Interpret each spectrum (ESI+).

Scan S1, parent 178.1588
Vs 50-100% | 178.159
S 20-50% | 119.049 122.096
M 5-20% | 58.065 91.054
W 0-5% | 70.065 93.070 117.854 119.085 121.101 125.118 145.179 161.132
Neutral losses: NH3 to 161.132, C4H8 to 122.096, C3H9N to 119.085. Likely formula C12H19N ([M+H]+, ion C12H20N+). (p = 0.80). Observed at 2.8 min.

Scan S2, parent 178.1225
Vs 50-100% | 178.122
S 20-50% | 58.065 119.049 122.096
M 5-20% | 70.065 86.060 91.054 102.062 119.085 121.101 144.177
Neutral losses: C3H9N to 119.049. [M+H]+ of C11H15NO, probably Mephedrone, CNC(C)C(=O)c1ccc(C)cc1. (p = 0.75). Observed at 2.9 min.
Possible structures for C11H15NO [M+H]+ (probability): 75% Mephedrone, CNC(C)C(=O)c1ccc(C)cc1; 25% something else

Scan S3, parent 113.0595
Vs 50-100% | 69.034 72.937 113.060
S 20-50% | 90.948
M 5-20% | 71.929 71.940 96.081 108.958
Ion formula C6H9O2+; adduct and structure open. This scan alone may not settle the call. Some main peaks are unassigned, so the spectrum may be mixed. Observed at 2.9 min.

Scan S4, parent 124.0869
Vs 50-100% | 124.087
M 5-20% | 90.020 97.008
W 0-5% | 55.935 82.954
Tentative composition C6H10N3+. Observed at 3.0 min.

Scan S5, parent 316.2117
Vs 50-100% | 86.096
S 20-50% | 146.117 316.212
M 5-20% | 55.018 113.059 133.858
Likely formula C16H29NO5 ([M+H]+, ion C16H30NO5+). This scan alone may not settle the call. (p = 0.84). Observed at 3.0 min.
Possible structures for C16H29NO5 [M+H]+ (probability): 8% CC(C)CC(NC(=O)CCCCCCCCC(=O)O)C(=O)O (in silico); 4% CCC(C)C(NC(=O)CCCCCCCCC(=O)O)C(=O)O (in silico); 88% something else

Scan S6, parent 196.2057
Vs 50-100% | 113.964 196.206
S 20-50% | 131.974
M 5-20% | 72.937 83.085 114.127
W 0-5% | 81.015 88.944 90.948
Ion formula C13H26N+; adduct and structure open. Observed at 3.0 min.

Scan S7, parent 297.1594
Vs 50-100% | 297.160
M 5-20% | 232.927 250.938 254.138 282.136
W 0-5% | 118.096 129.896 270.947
Likely formula C18H20N2O2 ([M+H]+, ion C18H21N2O2+). Observed at 3.1 min.

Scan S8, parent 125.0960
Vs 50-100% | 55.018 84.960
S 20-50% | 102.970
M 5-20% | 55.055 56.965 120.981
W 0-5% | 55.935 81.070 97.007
Ion formula C8H13O+; adduct and structure open. Some main peaks are unassigned, so the spectrum may be mixed. Observed at 3.1 min.

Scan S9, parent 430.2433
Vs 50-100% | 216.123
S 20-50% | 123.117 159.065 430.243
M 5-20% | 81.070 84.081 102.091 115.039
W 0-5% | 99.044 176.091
Peaks explained: 216.123 C10H18NO4+, 159.065 C7H11O4+. [M+H]+ of C21H35NO8, probably COC(=O)CCC(=O)OCCN1C(C)(C)CC(OC(=O)CCC(=O)OC)CC1(C)C. (p = 0.77). Observed at 3.2 min.
Possible structures for C21H35NO8 [M+H]+ (probability): 77% COC(=O)CCC(=O)OCCN1C(C)(C)CC(OC(=O)CCC(=O)OC)CC1(C)C; 23% something else

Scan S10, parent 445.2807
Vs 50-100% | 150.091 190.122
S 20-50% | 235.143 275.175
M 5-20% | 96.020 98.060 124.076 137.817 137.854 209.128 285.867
Low-mass fragments fit 150.091 C9H12NO+, 124.076 C7H10NO+, 98.060 C5H8NO+. Tentative formulas, best first: C24H37N4O4+ (79% of fragment height). The first would be C24H36N4O4 as [M+H]+. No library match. Observed at 3.2 min.

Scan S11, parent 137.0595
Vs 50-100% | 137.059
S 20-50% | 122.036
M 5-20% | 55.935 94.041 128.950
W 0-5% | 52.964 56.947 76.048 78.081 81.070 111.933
Likely formula C8H8O2 ([M+H]+, ion C8H9O2+). Observed at 3.3 min.

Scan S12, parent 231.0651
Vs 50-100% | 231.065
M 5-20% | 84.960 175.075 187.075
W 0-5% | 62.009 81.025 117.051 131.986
Neutral losses: CO2 to 187.075. Tentative composition C13H11O4+. (p = 0.72). Observed at 3.3 min.
Possible structures for C13H10O4 [M+H]+ (probability): 39% 4-methoxy-2-methylfuro[3,2-f]chromen-7-one, COc1cc2oc(=O)ccc2c2cc(C)oc12; 6% 5-hydroxy-2,7-dimethyl-1-oxoindene-4,6-dicarbaldehyde, CC1=Cc2c(C=O)c(O)c(C=O)c(C)c2C1=O; 3% 6-methoxy-8-methylfuro[2,3-h]chromen-2-one, COc1cc2ccc(=O)oc2c2cc(C)oc12; 52% something else

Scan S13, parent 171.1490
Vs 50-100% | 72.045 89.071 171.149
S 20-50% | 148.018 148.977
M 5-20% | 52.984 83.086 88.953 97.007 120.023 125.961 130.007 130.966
Peaks explained: 89.071 C3H9N2O+, 83.086 C6H11+, 72.045 C3H6NO+. [M+H]+ of C9H18N2O; a weak lead is 3-Cyclohexyl-1,1-dimethylurea, CN(C)C(=O)NC1CCCCC1 or something close to it. Observed at 3.3 min.

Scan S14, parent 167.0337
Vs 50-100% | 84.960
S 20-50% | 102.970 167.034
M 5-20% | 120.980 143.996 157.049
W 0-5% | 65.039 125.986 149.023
Likely inorganic or metal-containing ion. (p = 0.80). Observed at 3.3 min.

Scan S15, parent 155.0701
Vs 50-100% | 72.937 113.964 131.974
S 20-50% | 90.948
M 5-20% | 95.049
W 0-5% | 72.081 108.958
Ion formula C8H11O3+; adduct and structure open. Some main peaks are unassigned, so the spectrum may be mixed. Observed at 3.4 min.

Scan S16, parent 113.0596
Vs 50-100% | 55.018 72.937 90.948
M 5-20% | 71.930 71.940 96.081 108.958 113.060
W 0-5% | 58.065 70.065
Ion formula C6H9O2+; adduct and structure open. This scan alone may not settle the call. Some main peaks are unassigned, so the spectrum may be mixed. Observed at 3.5 min.

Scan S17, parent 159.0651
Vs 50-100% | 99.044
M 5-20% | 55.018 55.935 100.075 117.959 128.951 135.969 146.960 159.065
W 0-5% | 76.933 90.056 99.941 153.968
Neutral losses: C2H4O2 to 99.044. Tentative composition C7H11O4+. (p = 0.72). Observed at 3.6 min.
Possible structures for C7H10O4 [M+H]+ (probability): 7% 2-acetyloxyprop-2-enyl acetate, C=C(COC(C)=O)OC(C)=O; 6% [(E)-3-acetyloxyprop-2-enyl] acetate, CC(=O)OC=CCOC(C)=O; 87% something else

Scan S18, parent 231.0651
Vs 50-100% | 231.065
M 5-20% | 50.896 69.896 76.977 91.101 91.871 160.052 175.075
Tentative composition C13H11O4+. Observed at 3.7 min.

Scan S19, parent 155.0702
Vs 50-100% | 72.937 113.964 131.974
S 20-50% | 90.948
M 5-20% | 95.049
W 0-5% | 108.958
Ion formula C8H11O3+; adduct and structure open. Some main peaks are unassigned, so the spectrum may be mixed. Observed at 3.8 min.

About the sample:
Source given for the study: environmental samples
Acquired on: Q Exactive
Method: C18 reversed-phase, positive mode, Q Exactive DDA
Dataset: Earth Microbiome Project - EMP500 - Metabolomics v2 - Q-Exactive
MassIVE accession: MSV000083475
